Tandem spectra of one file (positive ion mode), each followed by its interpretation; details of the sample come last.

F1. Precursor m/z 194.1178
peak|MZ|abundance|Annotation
1|194.118|999|C11H16NO2+ precursor
2|177.055|73|
3|171.038|34|
4|170.973|48|
5|153.027|35|
6|145.028|27|
7|142.979|23|
8|141.970|23|
9|136.048|39|
10|135.044|500|C8H7O2+
11|133.086|49|
12|89.060|209|
13|58.066|160|C3H8N+
Result: C11H16NO2+; most likely C11H15NO2 as [M+H]+. No structure assigned. This scan alone may not settle the call. Estimated probability 0.73. RT 3 s.

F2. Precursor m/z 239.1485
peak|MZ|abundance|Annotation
1|239.147|40|C10H23O6+ precursor
2|195.123|420|C8H19O5+
3|133.086|420|C6H13O3+ (*CCOCCOCCO)
4|105.034|67|C7H5O+
5|89.060|999|C4H9O2+ (*CCOCCO)
6|84.960|63|
7|73.029|56|C3H5O2+
8|57.070|44|C4H9+
Result: Likely pentaethylene glycol, OCCOCCOCCOCCOCCO (C10H22O6, [M+H]+). Class: Organooxygen compounds. Estimated probability 0.86. RT 3 s.
Candidates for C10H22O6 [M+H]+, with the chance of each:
pentaethylene glycol, OCCOCCOCCOCCOCCO: 0.86
something else: 0.14

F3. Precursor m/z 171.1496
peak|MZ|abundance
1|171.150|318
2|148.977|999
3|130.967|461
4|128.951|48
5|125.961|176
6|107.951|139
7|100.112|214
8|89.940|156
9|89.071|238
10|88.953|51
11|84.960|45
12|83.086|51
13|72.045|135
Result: Ion formula probably C9H19N2O+. Some main peaks are unassigned, so the spectrum may be mixed. RT 3 s.

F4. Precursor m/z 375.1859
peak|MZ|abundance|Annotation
1|215.139|200|C10H19N2O3+
2|201.124|347|C9H17N2O3+
3|200.139|148|C9H18N3O2+
4|183.113|148|C9H15N2O2+
5|147.077|854|C5H11N2O3+
6|134.045|145|C4H8NO4+
7|130.050|508|C5H8NO3+
8|129.102|171|C6H13N2O+
9|129.066|183|C5H9N2O2+
10|118.086|241|C5H12NO2+
11|86.097|999|C5H12N+
12|84.081|166|C5H10N+
13|84.045|382|C4H6NO+
14|72.081|470|C4H10N+
Result: Tentatively Leu-Asp-Gln, CC(C)CC(N)C(=O)NC(CC(=O)O)C(=O)NC(CCC(N)=O)C(=O)O or a related isomer (C15H26N4O7, [M+H]+). Class: Polypeptides. Estimated probability 0.52. RT 29 s.
Candidates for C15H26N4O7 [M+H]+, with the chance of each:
Leu-Asp-Gln, CC(C)CC(N)C(=O)NC(CC(=O)O)C(=O)NC(CCC(N)=O)C(=O)O: 0.16
something else: 0.84

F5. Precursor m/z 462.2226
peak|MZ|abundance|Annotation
1|247.111|299|
2|201.124|195|C9H17N2O3+
3|187.108|208|C8H15N2O3+
4|173.129|202|C8H17N2O2+
5|136.062|999|C5H6N5+
6|129.102|189|C6H13N2O+
7|102.055|169|C4H8NO2+
8|97.029|400|C5H5O2+
9|86.097|652|C5H12N+
10|84.081|195|C5H10N+
11|84.045|250|C4H6NO+
12|74.060|209|C3H8NO+
13|72.081|839|C4H10N+
14|70.066|468|C4H8N+
Result: Ion formula probably C18H32N5O9+. Estimated probability 0.72. RT 29 s.

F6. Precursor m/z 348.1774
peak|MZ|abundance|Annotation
1|295.165|647|
2|229.118|142|C10H17N2O4+
3|203.103|138|C8H15N2O4+
4|201.124|821|C9H17N2O3+
5|200.139|552|C9H18N3O2+
6|186.113|251|C9H16NO3+
7|183.113|206|C9H15N2O2+
8|173.129|349|C8H17N2O2+
9|155.118|131|C8H15N2O+
10|150.092|336|C9H12NO+
11|86.097|999|C5H12N+
12|74.060|140|C3H8NO+
13|72.081|239|C4H10N+
14|70.066|154|C4H8N+
Result: C14H26N3O7+; most likely C14H25N3O7 as [M+H]+. No structure assigned. This scan alone may not settle the call. Estimated probability 0.91. RT 35 s.
Candidates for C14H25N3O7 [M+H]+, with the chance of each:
Leu-Ser-Glu, CC(C)CC(N)C(=O)NC(CO)C(=O)NC(CCC(=O)O)C(=O)O: 0.13
something else: 0.87

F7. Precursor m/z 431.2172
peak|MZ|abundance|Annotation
1|395.193|224|C18H27N4O6+
2|311.171|559|
3|280.118|561|C14H18NO5+
4|244.093|232|C9H14N3O5+
5|242.100|263|C6H16N3O7+
6|234.112|211|C13H16NO3+
7|217.119|353|C9H17N2O4+
8|200.103|291|C8H14N3O3+
9|152.082|745|C7H10N3O+
10|110.071|593|C5H8N3+
11|102.055|224|C4H8NO2+
12|86.097|999|C5H12N+
13|72.081|595|C4H10N+
14|70.066|782|C4H8N+
Result: C18H31N4O8+; most likely C18H30N4O8 as [M+H]+. No structure assigned. This scan alone may not settle the call. Estimated probability 0.71. RT 37 s.

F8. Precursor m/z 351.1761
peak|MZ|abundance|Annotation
1|315.155|234|C14H23N2O6+
2|297.144|179|C14H21N2O5+
3|268.137|172|
4|267.134|999|C13H19N2O4+
5|221.129|297|C12H17N2O2+
6|203.121|226|
7|189.124|155|C8H17N2O3+
8|147.077|208|C5H11N2O3+
9|136.076|225|C8H10NO+
10|130.050|155|C5H8NO3+
11|120.081|347|
12|86.097|243|C5H12N+
13|72.081|210|C4H10N+
14|70.066|245|C4H8N+
Result: C14H27N2O8+; most likely C14H26N2O8 as [M+H]+. No structure assigned. Class: Carboxylic acids and derivatives. Estimated probability 0.85. RT 41 s.
Candidates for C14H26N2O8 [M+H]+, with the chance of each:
CC(C)CC(NC(=O)CNCC(=O)C(O)C(O)C(O)CO)C(=O)O (in silico): 0.10
CCC(C)C(NC(=O)CNCC(=O)C(O)C(O)C(O)CO)C(=O)O (in silico): 0.03
something else: 0.87

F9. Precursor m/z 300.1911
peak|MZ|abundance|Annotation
1|300.191|124|C14H26N3O4+ precursor
2|281.121|74|
3|263.111|51|
4|235.116|62|
5|211.144|112|C11H19N2O2+
6|188.111|101|
7|187.108|999|C8H15N2O3+
8|183.149|188|C10H19N2O+
9|154.086|72|C8H12NO2+
10|126.091|47|C7H12NO+
11|86.097|287|C5H12N+
12|84.081|67|C5H10N+
13|70.066|778|C4H8N+
Result: C14H26N3O4+; most likely C14H25N3O4 as [M+H]+. No structure assigned. Estimated probability 0.98. RT 42 s.
Candidates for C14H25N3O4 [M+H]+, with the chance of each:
Ile-Pro-Ala, CCC(C)C(N)C(=O)N1CCCC1C(=O)NC(C)C(=O)O: 0.16
Leu-Pro-Ala, CC(C)CC(N)C(=O)N1CCCC1C(=O)NC(C)C(=O)O: 0.11
something else: 0.73

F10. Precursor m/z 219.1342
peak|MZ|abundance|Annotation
1|219.134|213|C9H19N2O4+ precursor
2|202.108|281|C9H16NO4+
3|201.123|100|C9H17N2O3+
4|184.097|201|C9H14NO3+
5|173.129|554|C8H17N2O2+
6|172.133|124|
7|159.113|140|C7H15N2O2+
8|132.102|999|C6H14NO2+
9|116.034|125|C4H6NO3+
10|90.055|767|C3H8NO2+
11|86.097|621|C5H12N+
12|74.060|199|C3H8NO+
13|72.081|254|C4H10N+
14|60.045|933|C2H6NO+
Result: Tentatively Serylleucine, CC(C)CC(NC(=O)C(N)CO)C(=O)O or a related isomer (C9H18N2O4, [M+H]+). Class: Carboxylic acids and derivatives. Estimated probability 0.64. RT 43 s.
Candidates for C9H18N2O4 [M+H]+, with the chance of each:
Serylleucine, CC(C)CC(NC(=O)C(N)CO)C(=O)O: 0.20
Ser-Ile, CCC(C)C(NC(=O)C(N)CO)C(=O)O: 0.19
something else: 0.61

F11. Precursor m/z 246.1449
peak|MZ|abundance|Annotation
1|212.092|48|
2|201.123|218|C9H17N2O3+
3|189.124|127|C8H17N2O3+
4|166.086|57|C9H12NO2+
5|143.118|107|C7H15N2O+
6|141.102|55|C7H13N2O+
7|132.102|710|C6H14NO2+
8|116.071|41|C5H10NO2+
9|115.050|177|C4H7N2O2+
10|88.039|107|C3H6NO2+
11|87.100|41|
12|87.055|206|C3H7N2O+
13|86.097|999|C5H12N+
Result: C10H20N3O4+; most likely C10H19N3O4 as [M+H]+. No structure assigned. Class: Carboxylic acids and derivatives. Estimated probability 0.97. RT 47 s.
Candidates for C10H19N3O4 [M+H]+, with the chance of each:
Asn-Leu, CC(C)CC(NC(=O)C(N)CC(N)=O)C(=O)O: 0.12
Asparaginyl-Isoleucine, CCC(C)C(NC(=O)C(N)CC(N)=O)C(=O)O: 0.04
something else: 0.84

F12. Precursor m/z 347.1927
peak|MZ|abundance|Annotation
1|329.181|243|C14H25N4O5+
2|216.098|575|C8H14N3O4+
3|189.087|167|C7H13N2O4+
4|188.103|229|C7H14N3O3+
5|186.112|156|C9H16NO3+
6|185.165|222|C10H21N2O+
7|171.077|250|C7H11N2O3+
8|132.102|382|C6H14NO2+
9|105.066|254|C3H9N2O2+
10|86.097|999|C5H12N+
11|74.060|376|C3H8NO+
12|72.081|383|C4H10N+
13|70.066|296|C4H8N+
14|60.045|354|C2H6NO+
Result: Tentatively Ser-Gln-Ile, CCC(C)C(NC(=O)C(CCC(N)=O)NC(=O)C(N)CO)C(=O)O or a related isomer (C14H26N4O6, [M+H]+). Estimated probability 0.51. RT 47 s.
Candidates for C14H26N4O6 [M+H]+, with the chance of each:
Ser-Gln-Ile, CCC(C)C(NC(=O)C(CCC(N)=O)NC(=O)C(N)CO)C(=O)O: 0.12
Gln-Ser-Ile, CCC(C)C(NC(=O)C(CO)NC(=O)C(N)CCC(N)=O)C(=O)O: 0.05
Ser-Gln-Leu, CC(C)CC(NC(=O)C(CCC(N)=O)NC(=O)C(N)CO)C(=O)O: 0.04
Gln-Ser-Leu, CC(C)CC(NC(=O)C(CO)NC(=O)C(N)CCC(N)=O)C(=O)O: 0.03
something else: 0.76

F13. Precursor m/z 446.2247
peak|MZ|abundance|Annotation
1|244.093|208|C9H14N3O5+
2|226.083|103|C9H12N3O4+
3|217.119|313|C9H17N2O4+
4|215.139|211|C10H19N2O3+
5|201.124|139|C9H17N2O3+
6|182.081|82|C9H12NO3+
7|116.071|121|C5H10NO2+
8|102.055|105|C4H8NO2+
9|86.097|999|C5H12N+
10|84.081|72|C5H10N+
11|84.045|172|C4H6NO+
12|74.060|75|C3H8NO+
13|72.081|328|C4H10N+
14|70.066|540|C4H8N+
Result: Ion formula probably C18H32N5O8+. This spectrum alone may not be enough to confirm it. Estimated probability 0.64. RT 48 s.

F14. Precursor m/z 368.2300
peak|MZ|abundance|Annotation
1|368.231|173|C17H30N5O4+ precursor
2|268.127|50|
3|238.138|65|
4|237.135|501|C11H17N4O2+
5|210.143|79|
6|209.140|703|C10H17N4O+
7|192.113|51|C10H14N3O+
8|164.118|214|C9H14N3+
9|138.066|105|C6H8N3O+
10|111.075|45|
11|110.071|999|C5H8N3+
12|72.081|100|C4H10N+
Result: C17H30N5O4+; most likely C17H29N5O4 as [M+H]+. No structure assigned. Estimated probability 0.99. RT 52 s.
Candidates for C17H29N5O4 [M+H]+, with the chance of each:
CCC(C)C(NC(=O)C(NC(=O)C(N)Cc1cnc[nH]1)C(C)C)C(=O)O: 0.17
CC(C)CC(NC(=O)C(NC(=O)C(N)Cc1cnc[nH]1)C(C)C)C(=O)O: 0.06
something else: 0.77

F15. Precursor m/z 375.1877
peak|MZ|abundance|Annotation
1|294.145|280|C14H20N3O4+
2|244.093|760|C9H14N3O5+
3|243.134|200|C11H19N2O4+
4|226.083|612|C9H12N3O4+
5|216.098|794|C8H14N3O4+
6|199.071|441|C8H11N2O4+
7|185.056|193|C7H9N2O4+
8|181.061|379|C8H9N2O3+
9|157.061|214|C6H9N2O3+
10|132.102|590|C6H14NO2+
11|102.055|745|C4H8NO2+
12|87.055|466|C3H7N2O+
13|86.097|999|C5H12N+
14|84.045|575|C4H6NO+
Result: Tentatively Asn-Glu-Ile, CCC(C)C(NC(=O)C(CCC(=O)O)NC(=O)C(N)CC(N)=O)C(=O)O or a related isomer (C15H26N4O7, [M+H]+). Class: Polypeptides. Estimated probability 0.52. RT 56 s.
Candidates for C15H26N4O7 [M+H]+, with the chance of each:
Asn-Glu-Ile, CCC(C)C(NC(=O)C(CCC(=O)O)NC(=O)C(N)CC(N)=O)C(=O)O: 0.34
Asn-Glu-Leu, CC(C)CC(NC(=O)C(CCC(=O)O)NC(=O)C(N)CC(N)=O)C(=O)O: 0.03
something else: 0.63

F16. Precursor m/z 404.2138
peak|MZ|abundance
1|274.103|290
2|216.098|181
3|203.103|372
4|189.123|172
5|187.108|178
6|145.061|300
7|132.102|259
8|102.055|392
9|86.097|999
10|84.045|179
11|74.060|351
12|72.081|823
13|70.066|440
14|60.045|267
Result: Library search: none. Formula: undetermined. Fragments with one fitting formula: 102.055 C4H8NO2+, 86.097 C5H12N+, 84.045 C4H6NO+, 74.060 C3H8NO+, 72.081 C4H10N+, 70.066 C4H8N+, 60.045 C2H6NO+. RT 56 s.

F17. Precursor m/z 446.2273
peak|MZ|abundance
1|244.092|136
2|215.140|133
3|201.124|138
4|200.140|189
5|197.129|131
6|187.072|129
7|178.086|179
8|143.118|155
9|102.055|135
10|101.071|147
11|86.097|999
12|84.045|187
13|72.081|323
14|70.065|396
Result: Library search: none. Ranked ion formulas (unconfirmed): C23H32N3O6+ 0.10. Fragments with one fitting formula: 102.055 C4H8NO2+, 101.071 C4H9N2O+, 86.097 C5H12N+, 84.045 C4H6NO+, 72.081 C4H10N+, 70.065 C4H8N+. RT 60 s.

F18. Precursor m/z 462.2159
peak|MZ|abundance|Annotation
1|247.111|365|
2|231.171|198|C11H23N2O3+
3|229.119|112|C10H17N2O4+
4|201.124|113|C9H17N2O3+
5|188.071|111|C11H10NO2+
6|132.102|197|C6H14NO2+
7|102.055|183|C4H8NO2+
8|87.056|147|C3H7N2O+
9|86.097|999|C5H12N+
10|84.045|190|C4H6NO+
11|74.060|127|C3H8NO+
12|72.081|384|C4H10N+
13|70.065|492|C4H8N+
14|60.045|143|C2H6NO+
Result: Ion formula probably C18H32N5O9+. This spectrum alone may not be enough to confirm it. Estimated probability 0.61. RT 61 s.

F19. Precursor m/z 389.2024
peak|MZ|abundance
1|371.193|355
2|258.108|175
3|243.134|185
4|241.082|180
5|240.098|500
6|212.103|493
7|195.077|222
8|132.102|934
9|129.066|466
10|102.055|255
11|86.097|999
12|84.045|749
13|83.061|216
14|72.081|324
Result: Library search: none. Ranked ion formulas (unconfirmed): C16H29N4O7+ 0.45. Neutral losses: H2O to 371.193. Fragments with one fitting formula: 102.055 C4H8NO2+, 86.097 C5H12N+, 84.045 C4H6NO+, 83.061 C4H7N2+, 72.081 C4H10N+. RT 64 s.

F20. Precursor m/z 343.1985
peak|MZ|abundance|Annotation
1|343.199|148|C15H27N4O5+ precursor
2|326.170|155|C15H24N3O5+
3|325.187|104|C15H25N4O4+
4|309.144|471|
5|267.134|283|C13H19N2O4+
6|239.139|321|C12H19N2O3+
7|229.155|459|C11H21N2O3+
8|212.103|112|C9H14N3O3+
9|184.109|105|C8H14N3O2+
10|116.071|137|C5H10NO2+
11|86.097|357|C5H12N+
12|84.081|97|C5H10N+
13|72.081|126|C4H10N+
14|70.066|999|C4H8N+
Result: Tentatively Asn-Pro-Ile, CCC(C)C(NC(=O)C1CCCN1C(=O)C(N)CC(N)=O)C(=O)O or a related isomer (C15H26N4O5, [M+H]+). Estimated probability 0.52. RT 65 s.
Candidates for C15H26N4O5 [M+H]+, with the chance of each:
Asn-Pro-Ile, CCC(C)C(NC(=O)C1CCCN1C(=O)C(N)CC(N)=O)C(=O)O: 0.14
Asn-Pro-Leu, CC(C)CC(NC(=O)C1CCCN1C(=O)C(N)CC(N)=O)C(=O)O: 0.08
something else: 0.78

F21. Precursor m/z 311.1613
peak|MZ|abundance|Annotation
1|311.160|999|C15H23N2O5+ precursor
2|223.108|179|C11H15N2O3+
3|177.102|89|C10H13N2O+
4|167.090|84|
5|166.087|539|C9H12NO2+
6|145.061|175|C5H9N2O3+
7|140.071|227|C7H10NO2+
8|130.086|118|C6H12NO2+
9|120.081|577|
10|117.066|159|C4H9N2O2+
11|86.097|88|C5H12N+
12|84.081|236|C5H10N+
13|70.066|88|C4H8N+
14|60.045|217|C2H6NO+
Result: C15H23N2O5+; most likely C15H22N2O5 as [M+H]+. No structure assigned. Estimated probability 0.74. RT 71 s.

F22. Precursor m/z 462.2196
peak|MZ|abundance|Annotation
1|246.145|88|C10H20N3O4+
2|232.174|81|
3|231.171|434|C11H23N2O3+
4|217.082|163|C8H13N2O5+
5|189.087|186|C7H13N2O4+
6|171.077|73|C7H11N2O3+
7|132.102|269|C6H14NO2+
8|126.055|62|C6H8NO2+
9|102.055|76|C4H8NO2+
10|86.097|322|C5H12N+
11|74.060|60|C3H8NO+
12|72.081|999|C4H10N+
13|70.065|62|C4H8N+
14|60.045|72|C2H6NO+
Result: C18H32N5O9+; most likely C18H31N5O9 as [M+H]+. No structure assigned. This scan alone may not settle the call. Estimated probability 0.74. RT 72 s.

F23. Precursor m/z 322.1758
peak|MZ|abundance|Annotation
1|322.174|999|C16H24N3O4+ precursor
2|285.123|155|
3|219.150|346|C13H19N2O+
4|209.090|643|
5|156.077|136|C6H10N3O2+
6|120.081|822|
7|116.071|123|C5H10NO2+
8|110.072|164|C5H8N3+
9|86.097|538|C5H12N+
10|84.081|327|C5H10N+
11|84.045|128|C4H6NO+
12|72.081|630|C4H10N+
13|70.066|552|C4H8N+
14|60.056|218|
Result: Ion formula probably C16H24N3O4+. Estimated probability 0.72. RT 73 s.
Candidates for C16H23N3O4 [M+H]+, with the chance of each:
Phe-Val-Gly, CC(C)C(NC(=O)C(N)Cc1ccccc1)C(=O)NCC(=O)O: 0.15
something else: 0.85

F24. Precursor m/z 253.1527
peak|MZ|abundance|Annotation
1|253.152|999|C11H22N2NaO3+ precursor
2|166.087|87|C9H12NO2+
3|154.084|157|C6H13NNaO2+
4|154.050|43|
5|140.068|118|C5H11NNaO2+
6|140.034|37|
7|136.076|26|C8H10NO+
8|120.081|222|
9|104.107|65|C5H14NO+
10|86.097|30|C5H12N+
11|84.081|54|C5H10N+
12|72.081|26|C4H10N+
13|70.065|129|C4H8N+
14|60.045|40|C2H6NO+
Result: Ion formula probably C11H22N2NaO3+. Estimated probability 0.53. RT 74 s.

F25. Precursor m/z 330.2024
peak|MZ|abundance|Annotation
1|330.202|229|C15H28N3O5+ precursor
2|230.158|91|
3|229.155|728|C11H21N2O3+
4|217.119|166|C9H17N2O4+
5|214.119|65|C9H16N3O3+
6|199.108|224|C9H15N2O3+
7|183.149|57|C10H19N2O+
8|171.113|282|C8H15N2O2+
9|132.102|77|C6H14NO2+
10|116.071|64|C5H10NO2+
11|86.097|222|C5H12N+
12|74.060|140|C3H8NO+
13|72.081|199|C4H10N+
14|70.066|999|C4H8N+
Result: C15H28N3O5+; most likely C15H27N3O5 as [M+H]+. No structure assigned. Class: Carboxylic acids and derivatives. Estimated probability 0.98. RT 77 s.
Candidates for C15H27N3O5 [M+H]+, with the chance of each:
Thr-Pro-Ile, CCC(C)C(NC(=O)C1CCCN1C(=O)C(N)C(C)O)C(=O)O: 0.27
Thr-Pro-Leu, CC(C)CC(NC(=O)C1CCCN1C(=O)C(N)C(C)O)C(=O)O: 0.15
something else: 0.58

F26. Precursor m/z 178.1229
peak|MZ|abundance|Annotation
1|178.123|999|C11H16NO+ precursor
2|146.962|29|
3|136.076|30|C8H10NO+
4|135.946|20|
5|128.951|41|
6|120.053|42|
7|119.049|463|C8H7O+
8|91.054|108|C7H7+
9|73.029|43|
10|58.066|195|C3H8N+
Result: Tentatively trimethyl(phenacyl)azanium, C[N+](C)(C)CC(=O)c1ccccc1 or a related isomer (C11H16NO, [M]+). Estimated probability 0.51. RT 78 s.
Candidates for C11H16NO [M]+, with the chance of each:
trimethyl(phenacyl)azanium, C[N+](C)(C)CC(=O)c1ccccc1: 0.45
something else: 0.55

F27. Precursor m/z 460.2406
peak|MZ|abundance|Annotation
1|243.133|86|C11H19N2O4+
2|231.171|413|C11H23N2O3+
3|229.155|321|C11H21N2O3+
4|201.087|159|C8H13N2O4+
5|197.128|85|C10H17N2O2+
6|132.102|151|C6H14NO2+
7|129.066|86|C5H9N2O2+
8|116.071|379|C5H10NO2+
9|102.055|160|C4H8NO2+
10|101.071|99|C4H9N2O+
11|86.097|659|C5H12N+
12|84.045|127|C4H6NO+
13|72.081|999|C4H10N+
14|70.066|209|C4H8N+
Result: C19H34N5O8+; most likely C19H33N5O8 as [M+H]+. No structure assigned. This scan alone may not settle the call. Estimated probability 0.80. RT 78 s.

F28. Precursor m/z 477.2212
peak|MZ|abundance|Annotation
1|346.125|285|C13H20N3O8+
2|247.129|446|C10H19N2O5+
3|231.098|726|C9H15N2O5+
4|203.103|999|C8H15N2O4+
5|201.124|328|C9H17N2O3+
6|140.071|433|C7H10NO2+
7|132.102|458|C6H14NO2+
8|102.055|368|C4H8NO2+
9|101.071|319|C4H9N2O+
10|86.097|808|C5H12N+
11|84.045|347|C4H6NO+
12|74.060|700|C3H8NO+
13|72.081|331|C4H10N+
14|70.066|392|C4H8N+
Result: C19H33N4O10+; most likely C19H32N4O10 as [M+H]+. No structure assigned. Estimated probability 0.80. RT 80 s.

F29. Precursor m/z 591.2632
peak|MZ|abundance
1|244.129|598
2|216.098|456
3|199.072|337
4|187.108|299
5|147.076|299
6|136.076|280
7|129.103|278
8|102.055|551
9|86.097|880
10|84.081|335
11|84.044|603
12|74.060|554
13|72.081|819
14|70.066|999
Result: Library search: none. Formula: undetermined. Fragments with one fitting formula: 147.076 C5H11N2O3+, 102.055 C4H8NO2+, 86.097 C5H12N+, 84.081 C5H10N+, 84.044 C4H6NO+, 74.060 C3H8NO+, 72.081 C4H10N+, 70.066 C4H8N+. RT 81 s.

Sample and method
Species: Mus musculus
MS platform: Q Exactive
Preparation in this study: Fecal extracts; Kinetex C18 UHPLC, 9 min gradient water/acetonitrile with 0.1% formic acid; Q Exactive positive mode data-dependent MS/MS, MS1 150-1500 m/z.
Strain: C57BL/6N
Material: feces
Method: C18 UHPLC, Q Exactive, positive mode
Project: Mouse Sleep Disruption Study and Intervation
